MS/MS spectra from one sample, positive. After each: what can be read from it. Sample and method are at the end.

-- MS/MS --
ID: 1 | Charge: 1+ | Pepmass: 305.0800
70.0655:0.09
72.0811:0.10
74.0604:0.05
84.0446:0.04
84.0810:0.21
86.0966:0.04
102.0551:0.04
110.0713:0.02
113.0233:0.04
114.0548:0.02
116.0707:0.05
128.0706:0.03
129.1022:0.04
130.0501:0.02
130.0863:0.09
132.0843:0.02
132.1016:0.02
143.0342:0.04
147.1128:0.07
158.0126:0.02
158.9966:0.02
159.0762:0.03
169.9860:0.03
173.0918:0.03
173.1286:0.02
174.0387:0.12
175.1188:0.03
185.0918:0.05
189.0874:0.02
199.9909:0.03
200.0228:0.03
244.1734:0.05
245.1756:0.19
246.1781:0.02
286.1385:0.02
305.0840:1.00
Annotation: Fragments with one fitting formula: 159.0762 C6H11N2O3+, 130.0501 C5H8NO3+, 116.0707 C5H10NO2+, 114.0548 C5H8NO2+, 113.0233 C5H5O3+, 102.0551 C4H8NO2+, 86.0966 C5H12N+, 84.0810 C5H10N+, 84.0446 C4H6NO+, 74.0604 C3H8NO+, 72.0811 C4H10N+, 70.0655 C4H8N+. Often a marker: 86.0966 (leucine or isoleucine immonium), 84.0810 (lysine or pipecolate immonium), 84.0446 (glutamate or glutamine fragment); isomers are possible. Formula: undetermined. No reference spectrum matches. Eluted at 18 s.

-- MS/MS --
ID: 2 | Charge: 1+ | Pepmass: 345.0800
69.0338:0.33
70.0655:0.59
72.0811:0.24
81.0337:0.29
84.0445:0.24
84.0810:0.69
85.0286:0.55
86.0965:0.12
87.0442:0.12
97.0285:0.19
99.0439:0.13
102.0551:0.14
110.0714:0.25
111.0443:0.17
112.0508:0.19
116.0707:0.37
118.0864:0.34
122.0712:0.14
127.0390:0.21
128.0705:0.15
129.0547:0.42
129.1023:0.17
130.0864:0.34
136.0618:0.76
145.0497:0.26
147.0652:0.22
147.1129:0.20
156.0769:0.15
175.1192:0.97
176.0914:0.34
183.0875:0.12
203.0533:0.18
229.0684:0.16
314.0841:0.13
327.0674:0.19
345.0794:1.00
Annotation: Fragments with one fitting formula: 118.0864 C5H12NO2+, 116.0707 C5H10NO2+, 102.0551 C4H8NO2+, 87.0442 C4H7O2+, 86.0965 C5H12N+, 85.0286 C4H5O2+, 84.0810 C5H10N+, 84.0445 C4H6NO+, 72.0811 C4H10N+, 70.0655 C4H8N+. Often a marker: 84.0810 (lysine or pipecolate immonium), 84.0445 (glutamate or glutamine fragment), 70.0655 (proline immonium); isomers are possible. Formula candidates: C11H19N2NaO7P+ (100% of fragment height). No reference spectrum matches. Eluted at 19 s.

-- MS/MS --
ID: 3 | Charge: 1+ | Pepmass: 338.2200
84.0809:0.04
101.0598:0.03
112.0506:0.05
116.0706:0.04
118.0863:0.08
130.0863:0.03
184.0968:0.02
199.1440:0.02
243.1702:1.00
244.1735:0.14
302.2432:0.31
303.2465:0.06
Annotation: Mass differences fit HCl to 302.2432. Fragments with one fitting formula: 118.0863 C5H12NO2+. Formula: undetermined. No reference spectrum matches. Eluted at 19 s.

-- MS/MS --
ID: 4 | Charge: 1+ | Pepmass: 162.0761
55.0548:0.03
56.0500:0.13 [C3H6N+]
60.0813:0.05 [C3H10N+]
61.0289:0.04 [C2H5O2+]
69.0339:0.04 [C4H5O+ (C2H7NO3 lost)]
70.0655:0.14 [C4H8N+ (C2H4O4 lost)]
73.0287:0.04
74.0603:0.11 [C3H8NO+ (C3H4O3 lost)]
84.0445:1.00 [C4H6NO+ (C2H6O3 lost)]
84.0808:0.05 [C5H10N+ (CH2O4 lost)]
84.9598:0.05
85.0285:0.12 [C4H5O2+ (C2H7NO2 lost)]
85.0478:0.05
87.0442:0.08 [C4H7O2+ (C2H5NO2 lost)]
90.0550:0.04 [C3H8NO2+ (C3H4O2 lost)]
97.0284:0.04 [C5H5O2+ (CH7NO2 lost)]
98.0601:0.13 [C5H8NO+ (CH2O2 + H2O lost)]
99.0441:0.03
101.0598:0.03
102.0549:0.15 [C4H8NO2+ (C2H4O2 lost)]
102.0629:0.04
102.0913:0.08
103.0390:0.07 [C4H7O3+ (C2H5NO lost)]
112.0868:0.03
115.0584:0.04
116.0706:0.84 [C5H10NO2+ (CH2O2 lost)]
116.1068:0.06
117.0741:0.05
120.0655:0.14 [C4H10NO3+ (C2H2O lost)]
126.0550:0.16 [C6H8NO2+ (2 H2O lost)]
127.0389:0.03
130.0499:0.38 [C5H8NO3+ (CH4O lost)]
131.0534:0.03
144.0655:0.13 [C6H10NO3+ (H2O lost)]
145.0495:0.12 [C6H9O4+ (NH3 lost)]
162.0763:0.14 [C6H12NO4+ (precursor)]
Annotation: Likely Glutamic acid gamma methyl ester, COC(=O)CCC(N)C(=O)O (C6H11NO4, [M+H]+). Class: Carboxylic acids and derivatives. (p = 0.82). Eluted at 21 s.
Chance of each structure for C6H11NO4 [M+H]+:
- Glutamic acid gamma methyl ester, COC(=O)CCC(N)C(=O)O (82%)
- other (18%)

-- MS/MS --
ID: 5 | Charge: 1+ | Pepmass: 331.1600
60.0448:0.11 [C2H6NO+]
70.0655:1.00 [C4H8N+]
72.0811:0.44 [C4H10N+]
74.0603:0.17 [C3H8NO+]
81.0337:0.10 [C5H5O+]
84.0446:0.20 [C4H6NO+]
84.0809:0.90 [C5H10N+]
86.0602:0.15 [C4H8NO+]
86.0965:0.49 [C5H12N+]
100.0757:0.23 [C5H10NO+]
110.0714:0.19 [C5H8N3+]
116.0707:0.49 [C5H10NO2+]
118.0863:0.41 [C5H12NO2+]
122.0713:0.21 [C6H8N3+]
125.0708:0.26 [C6H9N2O+]
128.0707:0.19 [C6H10NO2+]
129.1022:0.28 [C6H13N2O+]
130.0499:0.10 [C5H8NO3+]
130.0865:0.48 [C6H12NO2+]
133.0610:0.15 [C4H9N2O3+]
136.0620:0.12
147.1127:0.42 [C6H15N2O2+]
150.0551:0.16 [C8H8NO2+]
157.1334:0.27 [C8H17N2O+]
171.1492:0.21 [C9H19N2O+]
185.0922:0.20 [C8H13N2O3+]
199.1079:0.11 [C9H15N2O3+]
209.0744:0.27
210.0759:0.20 [C10H12NO4+]
211.1064:0.14 [C10H15N2O3+]
221.0743:0.14
231.0978:0.13 [C9H15N2O5+]
312.1420:0.11 [C13H20N4O5+•]
313.1444:0.11
314.1295:0.17
331.1567:0.32
Annotation: Ion C13H23N4O6+, likely [M+H]+ of C13H22N4O6; structure open. (p = 0.82). Eluted at 22 s.

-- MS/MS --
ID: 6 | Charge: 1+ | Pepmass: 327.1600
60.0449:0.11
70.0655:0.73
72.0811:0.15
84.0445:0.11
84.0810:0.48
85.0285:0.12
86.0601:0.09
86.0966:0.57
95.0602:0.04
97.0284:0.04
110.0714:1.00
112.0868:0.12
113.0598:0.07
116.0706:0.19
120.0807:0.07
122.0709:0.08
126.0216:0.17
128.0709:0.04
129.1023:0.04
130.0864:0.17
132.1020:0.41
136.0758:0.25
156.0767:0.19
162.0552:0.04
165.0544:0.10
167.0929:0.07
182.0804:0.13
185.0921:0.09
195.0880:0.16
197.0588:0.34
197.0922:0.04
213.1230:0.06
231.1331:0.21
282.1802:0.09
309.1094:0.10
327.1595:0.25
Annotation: Fragments with one fitting formula: 120.0807 C8H10N+, 116.0706 C5H10NO2+, 86.0966 C5H12N+, 86.0601 C4H8NO+, 85.0285 C4H5O2+, 84.0810 C5H10N+, 84.0445 C4H6NO+, 72.0811 C4H10N+, 70.0655 C4H8N+, 60.0449 C2H6NO+. Often a marker: 86.0966 (leucine or isoleucine immonium), 84.0810 (lysine or pipecolate immonium), 70.0655 (proline immonium); isomers are possible. Formula: undetermined. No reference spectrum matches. Eluted at 27 s.

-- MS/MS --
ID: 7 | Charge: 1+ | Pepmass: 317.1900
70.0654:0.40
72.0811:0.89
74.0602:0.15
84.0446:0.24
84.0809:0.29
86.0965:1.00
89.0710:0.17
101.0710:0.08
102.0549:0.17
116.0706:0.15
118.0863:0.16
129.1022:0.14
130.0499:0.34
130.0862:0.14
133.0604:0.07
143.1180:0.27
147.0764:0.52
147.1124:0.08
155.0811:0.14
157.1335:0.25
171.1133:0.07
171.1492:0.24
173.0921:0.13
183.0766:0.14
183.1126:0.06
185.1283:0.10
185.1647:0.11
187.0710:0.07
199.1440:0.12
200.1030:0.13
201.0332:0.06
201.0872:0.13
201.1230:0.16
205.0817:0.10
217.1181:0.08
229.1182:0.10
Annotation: Fragments with one fitting formula: 147.1124 C6H15N2O2+, 130.0499 C5H8NO3+, 118.0863 C5H12NO2+, 116.0706 C5H10NO2+, 102.0549 C4H8NO2+, 101.0710 C4H9N2O+, 89.0710 C3H9N2O+, 86.0965 C5H12N+, 84.0809 C5H10N+, 84.0446 C4H6NO+, 74.0602 C3H8NO+, 72.0811 C4H10N+, 70.0654 C4H8N+. Often a marker: 86.0965 (leucine or isoleucine immonium), 84.0809 (lysine or pipecolate immonium), 84.0446 (glutamate or glutamine fragment); isomers are possible. Formula candidates: C15H29N2O3S+ (100% of fragment height). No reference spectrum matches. Eluted at 29 s.

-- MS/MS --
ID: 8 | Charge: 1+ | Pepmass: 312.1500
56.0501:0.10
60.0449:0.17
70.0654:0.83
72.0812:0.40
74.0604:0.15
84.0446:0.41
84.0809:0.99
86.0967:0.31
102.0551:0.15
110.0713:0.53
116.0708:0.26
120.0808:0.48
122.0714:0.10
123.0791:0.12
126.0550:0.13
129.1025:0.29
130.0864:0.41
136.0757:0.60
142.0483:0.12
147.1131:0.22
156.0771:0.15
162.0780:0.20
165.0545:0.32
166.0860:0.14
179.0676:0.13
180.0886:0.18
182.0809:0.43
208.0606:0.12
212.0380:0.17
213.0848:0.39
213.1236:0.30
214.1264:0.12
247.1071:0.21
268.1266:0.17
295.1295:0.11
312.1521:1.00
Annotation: Fragments with one fitting formula: 120.0808 C8H10N+, 116.0708 C5H10NO2+, 102.0551 C4H8NO2+, 86.0967 C5H12N+, 84.0809 C5H10N+, 84.0446 C4H6NO+, 74.0604 C3H8NO+, 72.0812 C4H10N+, 70.0654 C4H8N+, 60.0449 C2H6NO+, 56.0501 C3H6N+. Often a marker: 120.0808 (phenylalanine immonium), 86.0967 (leucine or isoleucine immonium), 84.0809 (lysine or pipecolate immonium); isomers are possible. Formula: undetermined. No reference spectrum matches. Eluted at 32 s.

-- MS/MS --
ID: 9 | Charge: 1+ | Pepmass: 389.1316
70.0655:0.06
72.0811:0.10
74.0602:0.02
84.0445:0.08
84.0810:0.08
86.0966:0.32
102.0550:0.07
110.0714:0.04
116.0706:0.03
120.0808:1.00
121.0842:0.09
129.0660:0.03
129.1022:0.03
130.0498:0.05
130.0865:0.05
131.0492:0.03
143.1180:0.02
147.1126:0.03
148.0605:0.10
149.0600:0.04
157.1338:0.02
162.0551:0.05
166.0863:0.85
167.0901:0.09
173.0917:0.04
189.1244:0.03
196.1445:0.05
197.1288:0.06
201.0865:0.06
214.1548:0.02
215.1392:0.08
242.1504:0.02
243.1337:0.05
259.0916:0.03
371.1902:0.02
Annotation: Fragments with one fitting formula: 120.0808 C8H10N+, 102.0550 C4H8NO2+, 86.0966 C5H12N+, 84.0810 C5H10N+, 84.0445 C4H6NO+, 72.0811 C4H10N+, 70.0655 C4H8N+. Often a marker: 120.0808 (phenylalanine immonium), 86.0966 (leucine or isoleucine immonium); isomers are possible. Formula: undetermined. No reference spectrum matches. Eluted at 33 s.

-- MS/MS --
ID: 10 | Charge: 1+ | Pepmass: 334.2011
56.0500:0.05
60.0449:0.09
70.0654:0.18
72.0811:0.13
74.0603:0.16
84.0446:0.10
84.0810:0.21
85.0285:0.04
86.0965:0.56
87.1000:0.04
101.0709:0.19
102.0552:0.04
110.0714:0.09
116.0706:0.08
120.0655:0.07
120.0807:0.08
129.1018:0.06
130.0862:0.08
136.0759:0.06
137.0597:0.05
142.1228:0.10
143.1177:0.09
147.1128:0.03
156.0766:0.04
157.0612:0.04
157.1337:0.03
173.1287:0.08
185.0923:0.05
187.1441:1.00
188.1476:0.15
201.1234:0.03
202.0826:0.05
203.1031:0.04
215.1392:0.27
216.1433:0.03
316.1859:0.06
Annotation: Fragments with one fitting formula: 120.0807 C8H10N+, 120.0655 C4H10NO3+, 116.0706 C5H10NO2+, 101.0709 C4H9N2O+, 86.0965 C5H12N+, 84.0810 C5H10N+, 84.0446 C4H6NO+, 74.0603 C3H8NO+, 72.0811 C4H10N+, 70.0654 C4H8N+, 60.0449 C2H6NO+. Often a marker: 86.0965 (leucine or isoleucine immonium), 84.0810 (lysine or pipecolate immonium), 70.0654 (proline immonium); isomers are possible. Formula: undetermined. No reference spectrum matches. Eluted at 34 s.

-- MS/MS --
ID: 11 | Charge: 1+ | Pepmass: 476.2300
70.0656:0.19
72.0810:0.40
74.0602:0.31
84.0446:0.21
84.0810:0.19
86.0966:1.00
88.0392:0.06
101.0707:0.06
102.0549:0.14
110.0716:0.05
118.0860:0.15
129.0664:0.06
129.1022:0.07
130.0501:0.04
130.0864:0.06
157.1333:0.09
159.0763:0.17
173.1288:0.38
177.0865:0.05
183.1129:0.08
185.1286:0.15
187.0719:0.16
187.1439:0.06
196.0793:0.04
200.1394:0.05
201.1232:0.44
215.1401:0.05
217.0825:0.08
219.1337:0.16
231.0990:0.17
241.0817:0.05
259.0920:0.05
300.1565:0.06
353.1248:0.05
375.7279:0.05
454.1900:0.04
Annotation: Fragments with one fitting formula: 159.0763 C6H11N2O3+, 118.0860 C5H12NO2+, 102.0549 C4H8NO2+, 101.0707 C4H9N2O+, 88.0392 C3H6NO2+, 86.0966 C5H12N+, 84.0810 C5H10N+, 84.0446 C4H6NO+, 74.0602 C3H8NO+, 72.0810 C4H10N+, 70.0656 C4H8N+. Often a marker: 86.0966 (leucine or isoleucine immonium), 84.0810 (lysine or pipecolate immonium), 84.0446 (glutamate or glutamine fragment); isomers are possible. Formula: undetermined. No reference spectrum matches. Eluted at 40 s.

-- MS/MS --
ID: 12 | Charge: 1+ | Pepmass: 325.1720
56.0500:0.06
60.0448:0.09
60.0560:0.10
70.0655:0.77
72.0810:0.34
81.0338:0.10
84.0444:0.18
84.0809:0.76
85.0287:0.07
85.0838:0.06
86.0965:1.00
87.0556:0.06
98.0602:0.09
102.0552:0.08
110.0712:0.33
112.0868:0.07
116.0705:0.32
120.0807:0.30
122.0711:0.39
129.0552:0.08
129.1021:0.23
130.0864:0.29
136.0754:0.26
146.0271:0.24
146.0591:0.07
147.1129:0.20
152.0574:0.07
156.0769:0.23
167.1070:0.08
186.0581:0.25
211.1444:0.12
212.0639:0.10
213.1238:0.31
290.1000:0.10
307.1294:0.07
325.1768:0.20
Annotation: Fragments with one fitting formula: 129.0552 C6H9O3+, 120.0807 C8H10N+, 116.0705 C5H10NO2+, 102.0552 C4H8NO2+, 87.0556 C3H7N2O+, 86.0965 C5H12N+, 85.0287 C4H5O2+, 84.0809 C5H10N+, 84.0444 C4H6NO+, 72.0810 C4H10N+, 70.0655 C4H8N+, 60.0448 C2H6NO+, 56.0500 C3H6N+. Often a marker: 120.0807 (phenylalanine immonium), 86.0965 (leucine or isoleucine immonium), 84.0809 (lysine or pipecolate immonium); isomers are possible. Formula: undetermined. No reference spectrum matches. Eluted at 41 s.

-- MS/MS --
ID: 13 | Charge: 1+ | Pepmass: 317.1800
60.0448:0.06 [C2H6NO+]
70.0655:0.50 [C4H8N+]
72.0811:0.31 [C4H10N+]
75.0554:0.14 [C2H7N2O+]
84.0443:0.12 [C4H6NO+]
84.0808:0.26 [C5H10N+]
86.0599:0.09 [C4H8NO+]
86.0965:0.99 [C5H12N+]
88.0392:0.11 [C3H6NO2+]
102.0550:0.09 [C4H8NO2+]
114.0548:0.06 [C5H8NO2+]
116.0706:0.19 [C5H10NO2+]
124.0389:0.05 [C6H6NO2+]
129.1018:0.09 [C6H13N2O+]
130.0860:0.11 [C6H12NO2+]
132.1018:0.11 [C6H14NO2+]
141.0656:0.30 [C6H9N2O2+]
145.0856:0.15 [C7H13O3+]
147.1127:0.10 [C6H15N2O2+]
152.0340:0.09 [C7H6NO3+]
158.0930:0.21 [C6H12N3O2+]
159.0758:0.14 [C6H11N2O3+]
169.0609:0.18 [C7H9N2O3+]
172.0967:0.10 [C8H14NO3+]
180.0877:0.11 [C6H14NO5+]
183.1131:0.05 [C9H15N2O2+]
186.0877:0.38 [C7H12N3O3+]
187.0712:0.09 [C7H11N2O4+]
188.0698:0.10 [C11H10NO2+]
201.0327:0.11
201.1232:1.00 [C9H17N2O3+]
203.1026:0.16 [C8H15N2O4+]
229.1187:0.22 [C10H17N2O4+ (C3H8N2O lost)]
237.1223:0.05 [C12H17N2O3+ (CH8N2O2 lost)]
254.1491:0.05 [C12H20N3O3+ (CH5NO2 lost)]
257.0918:0.11
Annotation: Ion C13H25N4O5+, likely [M+H]+ of C13H24N4O5; structure open. (p = 0.79). Eluted at 42 s.

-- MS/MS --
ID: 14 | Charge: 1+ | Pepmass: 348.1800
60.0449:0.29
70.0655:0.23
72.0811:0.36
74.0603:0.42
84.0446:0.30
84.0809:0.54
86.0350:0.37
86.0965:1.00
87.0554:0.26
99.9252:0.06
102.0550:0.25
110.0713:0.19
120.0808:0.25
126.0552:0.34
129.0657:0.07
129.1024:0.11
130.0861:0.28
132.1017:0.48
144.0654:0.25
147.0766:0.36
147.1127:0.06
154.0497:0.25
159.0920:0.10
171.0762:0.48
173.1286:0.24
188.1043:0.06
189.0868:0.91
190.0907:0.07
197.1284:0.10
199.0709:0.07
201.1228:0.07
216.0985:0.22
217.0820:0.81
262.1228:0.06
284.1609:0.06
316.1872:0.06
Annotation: Fragments with one fitting formula: 171.0762 C7H11N2O3+, 147.1127 C6H15N2O2+, 144.0654 C6H10NO3+, 129.0657 C5H9N2O2+, 120.0808 C8H10N+, 102.0550 C4H8NO2+, 87.0554 C3H7N2O+, 86.0965 C5H12N+, 84.0809 C5H10N+, 84.0446 C4H6NO+, 74.0603 C3H8NO+, 72.0811 C4H10N+, 70.0655 C4H8N+, 60.0449 C2H6NO+. Often a marker: 120.0808 (phenylalanine immonium), 86.0965 (leucine or isoleucine immonium), 84.0809 (lysine or pipecolate immonium); isomers are possible. Formula: undetermined. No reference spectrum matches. Eluted at 51 s.

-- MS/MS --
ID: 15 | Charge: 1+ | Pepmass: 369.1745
60.0449:0.06 [C2H6NO+]
66.9697:0.03
70.0655:0.18 [C4H8N+]
72.0810:0.13 [C4H10N+]
74.0602:0.03 [C3H8NO+]
84.0445:0.06 [C4H6NO+]
84.0808:0.26 [C5H10N+]
86.0966:0.16 [C5H12N+]
86.9852:0.03
87.9635:0.03
88.0392:0.03 [C3H6NO2+]
101.0705:0.04 [C4H9N2O+]
110.0713:0.69 [C5H8N3+]
116.0705:0.06 [C5H10NO2+]
120.0808:0.13 [C8H10N+]
129.1017:0.04 [C6H13N2O+]
136.0762:0.06 [C8H10NO+]
138.0659:0.06 [C6H8N3O+]
140.0685:0.07 [C5H8N4O+•]
143.0819:0.04 [C6H11N2O2+]
147.1133:0.05 [C6H15N2O2+]
156.0764:0.06 [C6H10N3O2+]
162.0546:0.03 [C9H8NO2+]
164.1183:0.12 [C9H14N3+]
165.1204:0.03
179.9144:0.03
209.1392:0.32
221.1285:0.13 [C12H17N2O2+]
226.8136:0.03
237.1342:0.30 [C11H17N4O2+]
252.0725:0.17 [C11H12N2O5+•]
282.1398:0.04
322.0918:0.05
339.1646:0.27 [C15H23N4O5+ (CH2O lost)]
369.1753:1.00 [C16H25N4O6+ (precursor)]
Annotation: Tentative composition C16H25N4O6+. This ion alone may not settle the call. (p = 0.69). Eluted at 53 s.

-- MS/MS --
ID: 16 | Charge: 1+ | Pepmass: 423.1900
70.0655:0.18 [C4H8N+]
72.0813:0.25 [C4H10N+]
83.9639:0.03
84.0446:0.14 [C4H6NO+]
84.0810:0.16 [C5H10N+]
86.0966:1.00 [C5H12N+]
87.0554:0.04 [C3H7N2O+]
87.0998:0.04
102.0547:0.12 [C4H8NO2+]
110.0714:0.23 [C5H8N3+]
112.0507:0.08 [C4H6N3O+]
116.0708:0.06 [C5H10NO2+]
120.0807:0.34 [C8H10N+]
129.1025:0.05 [C6H13N2O+]
130.0502:0.14 [C5H8NO3+]
130.0865:0.03
136.0757:0.49 [C8H10NO+]
147.0768:0.21 [C5H11N2O3+]
147.1125:0.03
148.0611:0.06 [C5H10NO4+]
156.0763:0.04 [C6H10N3O2+]
243.1064:0.03
249.1231:0.18 [C13H17N2O3+]
249.1598:0.12 [C14H21N2O2+]
250.1641:0.04
277.1171:0.16 [C14H17N2O4+]
285.1056:0.05
404.9935:0.03
Annotation: Ion C19H27N4O7+, likely [M+H]+ of C19H26N4O7; structure open. (p = 0.79). Eluted at 58 s.
Chance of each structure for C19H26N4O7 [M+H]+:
- Phe-Glu-Gln, NC(=O)CCC(NC(=O)C(CCC(=O)O)NC(=O)C(N)Cc1ccccc1)C(=O)O (15%)
- Phe-Gln-Glu, NC(=O)CCC(NC(=O)C(N)Cc1ccccc1)C(=O)NC(CCC(=O)O)C(=O)O (4%)
- other (81%)

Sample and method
Organism or sample type: Mus musculus
Mass spectrometer: Q Exactive
Study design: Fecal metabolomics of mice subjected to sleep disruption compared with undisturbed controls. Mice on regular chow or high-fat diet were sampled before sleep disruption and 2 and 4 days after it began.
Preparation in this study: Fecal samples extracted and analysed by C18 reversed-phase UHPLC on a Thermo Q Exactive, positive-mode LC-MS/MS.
Treatment: control (no sleep disruption)
Time: day 2 of sleep disruption
Method: C18 RP UHPLC, Q Exactive, positive mode
Latitude and longitude as deposited: 42.06 N, 87.67 W
Medium: regular chow diet
Material: feces
Strain: C57BL/6N
Study: ONR MouseStudy
